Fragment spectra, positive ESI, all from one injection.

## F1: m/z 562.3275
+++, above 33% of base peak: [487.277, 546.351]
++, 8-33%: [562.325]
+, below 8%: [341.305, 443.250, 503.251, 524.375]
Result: Ion formula probably C26H54KNO7P+. Another ion of the same compound would help confirm this. Much of the strong signal is not assigned to this ion. It comes off at 2.5 min.

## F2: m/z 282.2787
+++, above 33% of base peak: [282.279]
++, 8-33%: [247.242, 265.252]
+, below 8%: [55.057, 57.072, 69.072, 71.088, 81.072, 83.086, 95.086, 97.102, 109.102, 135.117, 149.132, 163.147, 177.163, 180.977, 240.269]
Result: Precursor loses NH3 to 265.252, H2O + NH3 to 247.242, C2H2O to 240.269. Assigned ions: 265.252 C18H33O+, 247.242 C18H31+, 149.132 C11H17+, 135.117 C10H15+, 97.102 C7H13+, 83.086 C6H11+. C18H36NO+; most likely C18H35NO as [M+H]+. No structure assigned. Class: Fatty Acyls. (p = 0.87). It comes off at 2.7 min.

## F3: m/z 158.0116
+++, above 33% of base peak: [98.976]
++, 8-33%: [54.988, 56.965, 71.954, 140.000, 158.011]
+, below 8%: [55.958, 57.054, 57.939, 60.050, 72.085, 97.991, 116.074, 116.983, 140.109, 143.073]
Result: Reads as inorganic or metal-containing ion. (p = 0.80). It comes off at 3.0 min.

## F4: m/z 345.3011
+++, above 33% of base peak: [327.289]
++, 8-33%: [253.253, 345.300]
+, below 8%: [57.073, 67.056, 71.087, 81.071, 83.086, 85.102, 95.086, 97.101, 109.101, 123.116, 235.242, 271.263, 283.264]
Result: Assigned ions: 327.289 C20H39O3+, 271.263 C17H35O2+, 253.253 C17H33O+. Tentatively the lipid MG 17:0 (C20H40O4, [M+H]+). (p = 0.62). It comes off at 3.2 min.

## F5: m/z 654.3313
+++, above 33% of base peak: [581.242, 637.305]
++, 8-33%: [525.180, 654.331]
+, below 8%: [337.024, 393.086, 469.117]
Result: Precursor loses NH3 to 637.305. Main product ions: 637.305 C33H51O8P2+, 581.242 C29H43O8P2+, 525.180 C25H35O8P2+. Ion formula probably C33H54NO8P2+. (p = 0.51). It comes off at 2.6 min.
Chance of each structure for C33H50O8P2 [M+NH4]+: 0.38 CC(C)(C)c1ccc(OP2(=O)OCC3(CO2)COP(=O)(Oc2ccc(C(C)(C)C)cc2C(C)(C)C)OC3)c(C(C)(C)C)c1; 0.62 other

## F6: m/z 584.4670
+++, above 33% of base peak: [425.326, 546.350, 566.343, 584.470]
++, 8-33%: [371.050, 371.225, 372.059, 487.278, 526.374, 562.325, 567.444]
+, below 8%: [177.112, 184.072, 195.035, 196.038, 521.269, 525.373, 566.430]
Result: Precursor loses NH3 to 567.444. Ion formula probably C30H66NO9+. This scan alone may not settle the call. Much of the strong signal is not assigned to this ion. It comes off at 2.5 min.

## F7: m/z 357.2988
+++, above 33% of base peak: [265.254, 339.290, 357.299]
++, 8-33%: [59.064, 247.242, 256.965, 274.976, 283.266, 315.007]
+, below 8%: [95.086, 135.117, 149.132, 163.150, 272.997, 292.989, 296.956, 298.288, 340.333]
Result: Precursor loses H2O to 339.290. C21H41O4+; most likely C21H40O4 as [M+H]+. No structure assigned. This scan alone may not settle the call. (p = 0.92). It comes off at 3.0 min.

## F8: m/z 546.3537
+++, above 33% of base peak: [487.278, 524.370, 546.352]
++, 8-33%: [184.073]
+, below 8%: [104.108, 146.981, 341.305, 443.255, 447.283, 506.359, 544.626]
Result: Main product ions: 487.278 C23H45NaO7P+, 341.305 C21H41O3+, 146.981 C2H5NaO4P+, 104.108 C5H14NO+. Probably LPC 18:0 or its isomer PC O-18:0, C26H54NO7P, as [M+Na]+. (p = 0.75). It comes off at 2.5 min.

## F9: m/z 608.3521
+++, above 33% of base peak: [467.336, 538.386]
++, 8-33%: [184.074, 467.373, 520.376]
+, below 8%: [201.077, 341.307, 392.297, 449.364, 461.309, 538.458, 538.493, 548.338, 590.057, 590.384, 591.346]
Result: Precursor loses C2H8NO4P to 467.336. Ion formula probably C29H55NO10P+. This scan alone may not settle the call. (p = 0.71). It comes off at 2.8 min.

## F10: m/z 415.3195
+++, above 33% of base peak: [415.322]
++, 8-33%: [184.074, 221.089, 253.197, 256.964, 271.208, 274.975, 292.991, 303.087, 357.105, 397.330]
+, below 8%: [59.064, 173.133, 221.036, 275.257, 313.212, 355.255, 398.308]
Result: Low-mass fragments fit 173.133 C13H17+. Formula: undetermined. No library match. It comes off at 3.1 min.

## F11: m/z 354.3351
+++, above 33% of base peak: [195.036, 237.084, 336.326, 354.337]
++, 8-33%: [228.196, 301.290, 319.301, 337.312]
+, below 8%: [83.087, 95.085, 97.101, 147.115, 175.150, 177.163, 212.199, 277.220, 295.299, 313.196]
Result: Precursor loses H2O to 336.326, H2O + NH3 to 319.301. Main product ions: 337.312 C22H41O2+, 336.326 C22H42NO+, 319.301 C22H39O+, 301.290 C22H37+, 295.299 C20H39O+, 228.196 C13H26NO2+. Ion formula probably C22H44NO2+. Much of the strong signal is not assigned to this ion. It comes off at 2.7 min.

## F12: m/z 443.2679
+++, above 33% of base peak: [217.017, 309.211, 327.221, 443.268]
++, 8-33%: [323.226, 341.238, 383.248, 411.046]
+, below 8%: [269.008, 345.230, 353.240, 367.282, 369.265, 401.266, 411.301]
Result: Precursor loses C2H4O2 to 383.248. Ranked ion formulas (unconfirmed): C29H35N2O2+, score 0.36. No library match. It comes off at 3.2 min.

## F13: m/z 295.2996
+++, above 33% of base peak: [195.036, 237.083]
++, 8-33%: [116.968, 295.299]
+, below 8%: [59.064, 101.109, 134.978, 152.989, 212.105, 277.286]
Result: Ion formula probably C20H39O+. May be an in-source fragment. Much of the strong signal is not assigned to this ion. It comes off at 2.7 min.

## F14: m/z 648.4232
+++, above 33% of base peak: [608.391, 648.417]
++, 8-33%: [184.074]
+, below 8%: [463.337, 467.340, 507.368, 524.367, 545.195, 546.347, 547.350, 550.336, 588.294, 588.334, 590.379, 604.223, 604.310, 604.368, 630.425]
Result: Ranked ion formulas (unconfirmed): C40H58NO6+, score 0.25. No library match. It comes off at 2.4 min.

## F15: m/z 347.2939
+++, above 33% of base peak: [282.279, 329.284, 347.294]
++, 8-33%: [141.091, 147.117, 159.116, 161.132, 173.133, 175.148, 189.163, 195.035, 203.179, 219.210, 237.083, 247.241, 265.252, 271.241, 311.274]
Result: Precursor loses H2O to 329.284, 2 H2O to 311.274. Main product ions: 329.284 C23H37O+, 311.274 C23H35+, 271.241 C20H31+. Ion formula probably C23H39O2+. (p = 0.78). It comes off at 2.7 min.

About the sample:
Species: Rattus norvegicus
Preparation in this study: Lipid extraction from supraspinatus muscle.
This injection: health: rotator cuff tear; time: 60 days after surgery; setting: left shoulder; material: supraspinatus muscle
Title: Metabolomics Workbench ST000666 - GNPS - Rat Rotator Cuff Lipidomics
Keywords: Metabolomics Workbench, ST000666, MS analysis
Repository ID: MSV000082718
